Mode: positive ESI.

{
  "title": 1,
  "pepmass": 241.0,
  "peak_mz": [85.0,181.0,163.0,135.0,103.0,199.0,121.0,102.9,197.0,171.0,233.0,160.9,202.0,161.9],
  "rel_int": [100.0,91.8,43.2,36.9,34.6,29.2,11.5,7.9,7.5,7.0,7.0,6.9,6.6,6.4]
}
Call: Reads as inorganic or metal-containing ion. RT 1.4 min.

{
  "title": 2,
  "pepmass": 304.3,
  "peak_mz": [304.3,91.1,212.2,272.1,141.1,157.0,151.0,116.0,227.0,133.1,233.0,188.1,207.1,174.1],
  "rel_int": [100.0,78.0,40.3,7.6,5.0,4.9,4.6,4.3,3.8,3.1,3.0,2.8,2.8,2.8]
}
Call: Ion formula C21H38N+; adduct and structure open. A better scan would help confirm this. RT 3.7 min.

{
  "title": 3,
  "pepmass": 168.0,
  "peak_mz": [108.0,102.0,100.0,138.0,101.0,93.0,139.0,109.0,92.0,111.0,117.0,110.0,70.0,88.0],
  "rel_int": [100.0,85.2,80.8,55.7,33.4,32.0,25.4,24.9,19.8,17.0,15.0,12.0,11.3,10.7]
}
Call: Likely magnesium adduct ion: MgC5H8N2OS+. RT 3.1 min.

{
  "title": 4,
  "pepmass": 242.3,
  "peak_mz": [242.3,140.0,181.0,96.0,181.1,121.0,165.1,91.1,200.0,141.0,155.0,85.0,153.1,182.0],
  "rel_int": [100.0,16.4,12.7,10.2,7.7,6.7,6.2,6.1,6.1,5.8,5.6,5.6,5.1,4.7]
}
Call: Tentative composition C16H36N+. A better scan would help confirm this. RT 3.8 min.

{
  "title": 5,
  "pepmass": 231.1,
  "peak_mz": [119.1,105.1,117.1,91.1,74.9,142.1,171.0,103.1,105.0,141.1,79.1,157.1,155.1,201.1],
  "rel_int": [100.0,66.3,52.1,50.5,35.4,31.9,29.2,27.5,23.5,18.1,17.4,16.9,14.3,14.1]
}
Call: Tentative composition C15H19O2+. RT 2.6 min.
Chance of each structure for C15H20O3 [M+H-H2O]+: 6-hydroxy-2-methyl-6-(4-methylphenyl)hept-2-enoic acid, CC(=CCCC(C)(O)c1ccc(C)cc1)C(=O)O 16% | CC(C(=O)O)c1ccc(CC2CCCC2O)cc1 5% | not listed 79%

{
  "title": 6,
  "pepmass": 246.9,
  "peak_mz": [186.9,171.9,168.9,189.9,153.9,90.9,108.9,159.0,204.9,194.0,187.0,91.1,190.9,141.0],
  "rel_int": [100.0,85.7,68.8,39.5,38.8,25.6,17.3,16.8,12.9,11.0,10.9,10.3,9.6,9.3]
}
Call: Reads as inorganic or metal-containing ion. RT 4.0 min.

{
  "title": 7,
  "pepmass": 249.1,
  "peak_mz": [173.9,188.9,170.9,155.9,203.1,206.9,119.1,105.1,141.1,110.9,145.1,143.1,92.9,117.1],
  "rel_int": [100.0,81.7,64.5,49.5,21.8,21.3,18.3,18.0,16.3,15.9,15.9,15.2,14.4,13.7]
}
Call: Ion formula C15H21O3+; adduct and structure open. RT 3.2 min.

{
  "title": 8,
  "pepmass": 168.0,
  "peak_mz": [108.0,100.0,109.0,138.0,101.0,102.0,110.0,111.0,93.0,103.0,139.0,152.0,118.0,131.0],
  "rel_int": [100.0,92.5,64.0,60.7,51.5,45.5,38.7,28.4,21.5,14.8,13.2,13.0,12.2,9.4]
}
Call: Likely magnesium adduct ion: MgC5H8N2OS+. RT 1.5 min.

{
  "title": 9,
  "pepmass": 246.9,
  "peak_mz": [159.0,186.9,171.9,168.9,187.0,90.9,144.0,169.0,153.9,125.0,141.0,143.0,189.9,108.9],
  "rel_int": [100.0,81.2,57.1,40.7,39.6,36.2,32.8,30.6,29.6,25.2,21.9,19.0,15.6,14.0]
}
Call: Reads as inorganic or metal-containing ion. A better scan would help confirm this. RT 2.8 min.

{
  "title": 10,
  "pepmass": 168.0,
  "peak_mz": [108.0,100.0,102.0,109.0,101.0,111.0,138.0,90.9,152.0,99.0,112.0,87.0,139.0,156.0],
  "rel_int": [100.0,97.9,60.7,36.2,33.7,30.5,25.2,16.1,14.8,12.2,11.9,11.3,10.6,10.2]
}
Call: Likely magnesium adduct ion: MgC5H8N2OS+. RT 3.9 min.

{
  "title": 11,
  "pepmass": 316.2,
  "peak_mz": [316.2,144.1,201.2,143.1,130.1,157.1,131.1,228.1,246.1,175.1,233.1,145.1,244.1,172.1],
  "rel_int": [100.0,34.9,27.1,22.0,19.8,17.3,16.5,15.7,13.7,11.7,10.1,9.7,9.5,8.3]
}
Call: Tentative composition C18H22NO4+. RT 3.7 min.

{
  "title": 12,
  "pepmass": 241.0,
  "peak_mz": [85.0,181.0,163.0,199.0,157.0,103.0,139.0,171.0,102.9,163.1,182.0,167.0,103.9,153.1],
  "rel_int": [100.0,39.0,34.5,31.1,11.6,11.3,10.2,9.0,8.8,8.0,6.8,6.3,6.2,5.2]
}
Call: Reads as inorganic or metal-containing ion. RT 3.1 min.

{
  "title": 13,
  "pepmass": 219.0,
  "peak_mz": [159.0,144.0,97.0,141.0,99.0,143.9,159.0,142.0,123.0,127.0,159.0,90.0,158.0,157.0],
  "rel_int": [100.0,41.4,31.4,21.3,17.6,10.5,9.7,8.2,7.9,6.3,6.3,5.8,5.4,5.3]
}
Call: Reads as inorganic or metal-containing ion. A better scan would help confirm this. RT 0.7 min.

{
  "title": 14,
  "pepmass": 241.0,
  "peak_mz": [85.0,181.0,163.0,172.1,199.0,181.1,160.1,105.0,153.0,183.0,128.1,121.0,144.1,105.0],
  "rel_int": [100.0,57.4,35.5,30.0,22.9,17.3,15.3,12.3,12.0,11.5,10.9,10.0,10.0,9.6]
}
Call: Reads as inorganic or metal-containing ion. A better scan would help confirm this. RT 2.8 min.

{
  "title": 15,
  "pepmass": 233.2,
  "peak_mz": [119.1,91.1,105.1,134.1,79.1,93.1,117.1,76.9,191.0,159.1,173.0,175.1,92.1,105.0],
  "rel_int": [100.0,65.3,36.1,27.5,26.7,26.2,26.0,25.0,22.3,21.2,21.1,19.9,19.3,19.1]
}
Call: Ion formula C15H21O2+; adduct and structure open. RT 3.2 min.

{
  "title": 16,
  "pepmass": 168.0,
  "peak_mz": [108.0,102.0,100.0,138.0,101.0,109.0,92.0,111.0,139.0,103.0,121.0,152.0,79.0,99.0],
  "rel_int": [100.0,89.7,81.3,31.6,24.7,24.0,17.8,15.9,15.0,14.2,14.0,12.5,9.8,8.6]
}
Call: Likely magnesium adduct ion: MgC5H8N2OS+. RT 1.9 min.

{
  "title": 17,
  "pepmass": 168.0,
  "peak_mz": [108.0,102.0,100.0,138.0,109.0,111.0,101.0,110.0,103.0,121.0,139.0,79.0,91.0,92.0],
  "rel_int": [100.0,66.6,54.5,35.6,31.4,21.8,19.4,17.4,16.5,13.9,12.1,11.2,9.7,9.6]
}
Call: Likely magnesium adduct ion: MgC5H8N2OS+. RT 0.6 min.

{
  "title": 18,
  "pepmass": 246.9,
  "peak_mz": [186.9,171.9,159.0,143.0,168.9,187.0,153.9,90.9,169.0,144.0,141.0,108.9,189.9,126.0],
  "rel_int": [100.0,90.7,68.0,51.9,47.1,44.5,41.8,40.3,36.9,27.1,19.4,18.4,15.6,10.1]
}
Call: Reads as inorganic or metal-containing ion. A better scan would help confirm this. RT 3.3 min.

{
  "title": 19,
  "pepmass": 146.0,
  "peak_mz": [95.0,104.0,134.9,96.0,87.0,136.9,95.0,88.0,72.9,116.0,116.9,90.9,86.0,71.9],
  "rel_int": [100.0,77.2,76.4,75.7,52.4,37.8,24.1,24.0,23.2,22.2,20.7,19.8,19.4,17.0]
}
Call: Reads as inorganic or metal-containing ion. A better scan would help confirm this. RT 0.8 min.

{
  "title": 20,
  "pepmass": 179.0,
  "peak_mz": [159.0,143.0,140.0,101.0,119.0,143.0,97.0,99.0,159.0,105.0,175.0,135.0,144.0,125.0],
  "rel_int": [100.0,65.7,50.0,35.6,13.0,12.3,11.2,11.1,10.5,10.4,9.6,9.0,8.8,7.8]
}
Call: Tentative composition C4H12NaO2S2+. Another ion of the same compound would help confirm this. RT 1.9 min.

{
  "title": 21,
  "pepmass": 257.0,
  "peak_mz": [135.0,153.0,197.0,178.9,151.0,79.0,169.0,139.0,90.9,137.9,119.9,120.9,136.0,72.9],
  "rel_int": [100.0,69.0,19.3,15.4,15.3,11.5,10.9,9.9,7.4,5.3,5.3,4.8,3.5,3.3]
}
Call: Reads as inorganic or metal-containing ion. RT 1.4 min.

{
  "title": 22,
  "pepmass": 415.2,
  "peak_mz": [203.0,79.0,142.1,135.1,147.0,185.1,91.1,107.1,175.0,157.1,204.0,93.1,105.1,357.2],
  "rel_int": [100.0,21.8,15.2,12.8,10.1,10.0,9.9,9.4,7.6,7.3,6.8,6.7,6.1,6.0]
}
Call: Tentative composition C22H32NaO6+. A better scan would help confirm this. RT 3.4 min.
Chance of each structure for C22H32O6 [M+Na]+: CC(=O)OCC(=CC(=O)O)CCC1C(C=O)=CC(O)C2C(C)(C)CCCC12C 19% | not listed 81%

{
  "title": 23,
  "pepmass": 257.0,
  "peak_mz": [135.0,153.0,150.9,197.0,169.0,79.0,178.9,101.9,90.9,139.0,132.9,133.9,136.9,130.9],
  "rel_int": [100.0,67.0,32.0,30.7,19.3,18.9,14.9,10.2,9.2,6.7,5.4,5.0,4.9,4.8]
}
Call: Reads as inorganic or metal-containing ion. RT 1.9 min.

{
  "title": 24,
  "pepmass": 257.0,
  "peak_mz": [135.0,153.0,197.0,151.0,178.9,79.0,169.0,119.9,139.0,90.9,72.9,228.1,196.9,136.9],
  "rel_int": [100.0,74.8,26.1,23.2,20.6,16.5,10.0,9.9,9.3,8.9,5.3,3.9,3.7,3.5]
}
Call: Reads as inorganic or metal-containing ion. RT 0.6 min.

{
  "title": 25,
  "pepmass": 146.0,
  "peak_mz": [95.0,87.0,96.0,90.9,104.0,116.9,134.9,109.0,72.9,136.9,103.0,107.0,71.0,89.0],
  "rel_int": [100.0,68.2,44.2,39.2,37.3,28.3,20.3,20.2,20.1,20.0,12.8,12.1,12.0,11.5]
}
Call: Reads as inorganic or metal-containing ion. A better scan would help confirm this. RT 3.1 min.

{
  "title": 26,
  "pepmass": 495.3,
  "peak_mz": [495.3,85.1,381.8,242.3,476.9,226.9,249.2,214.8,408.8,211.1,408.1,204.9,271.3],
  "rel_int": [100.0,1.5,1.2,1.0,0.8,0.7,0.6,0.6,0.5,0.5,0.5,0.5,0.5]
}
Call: Ion formula C29H45NaO3P+; adduct and structure open. Another ion of the same compound would help confirm this. RT 5.2 min.

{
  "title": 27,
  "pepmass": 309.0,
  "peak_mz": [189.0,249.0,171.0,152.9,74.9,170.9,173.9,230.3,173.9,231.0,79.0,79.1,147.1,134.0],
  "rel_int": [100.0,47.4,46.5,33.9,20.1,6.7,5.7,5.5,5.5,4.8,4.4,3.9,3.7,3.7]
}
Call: Reads as inorganic or metal-containing ion. RT 3.7 min.

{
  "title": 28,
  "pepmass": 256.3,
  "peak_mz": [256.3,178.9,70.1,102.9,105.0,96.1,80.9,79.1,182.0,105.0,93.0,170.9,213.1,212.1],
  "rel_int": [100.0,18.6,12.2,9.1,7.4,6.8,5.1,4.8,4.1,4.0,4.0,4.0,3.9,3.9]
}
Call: Tentative composition C16H34NO+. A better scan would help confirm this. RT 5.0 min.

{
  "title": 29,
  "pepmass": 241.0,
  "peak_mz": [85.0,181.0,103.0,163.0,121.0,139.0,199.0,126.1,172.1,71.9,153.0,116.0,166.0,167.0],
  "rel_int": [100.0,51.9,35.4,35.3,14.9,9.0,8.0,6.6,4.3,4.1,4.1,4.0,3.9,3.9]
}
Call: Reads as inorganic or metal-containing ion. RT 0.9 min.

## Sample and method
Mass spectrometer: Maxis II HD Bruker q-TOF
Preparation in this study: Pooled natural product standards from 96-well plates; single LC method for both polarities; Maxis II HD Bruker q-TOF, positive ESI, data-dependent MS/MS.
Run type: standard
Project: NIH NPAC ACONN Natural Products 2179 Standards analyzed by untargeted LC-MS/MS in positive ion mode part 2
